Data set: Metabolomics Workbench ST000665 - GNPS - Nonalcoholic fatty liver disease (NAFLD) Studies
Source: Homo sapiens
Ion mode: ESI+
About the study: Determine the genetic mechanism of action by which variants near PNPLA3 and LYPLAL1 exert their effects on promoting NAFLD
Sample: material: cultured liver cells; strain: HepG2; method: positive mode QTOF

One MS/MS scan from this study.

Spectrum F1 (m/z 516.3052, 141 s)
86.099	2
146.986	2
195.002	3	C3H9NaO6P+
217.017	10
322.274	6
353.303	14	C20H42NaO3+ (loss of C4H6NO4P)
396.222	7
396.240	3
396.260	3
399.361	4
455.247	15
457.269	53
457.313	3
473.266	58	C22H43NaO7P+ (loss of C2H5N)
516.304	100	C24H48NNaO7P+ (precursor)
Which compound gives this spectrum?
Tentatively the lipid LPE 19:1 (C24H48NO7P, [M+Na]+).
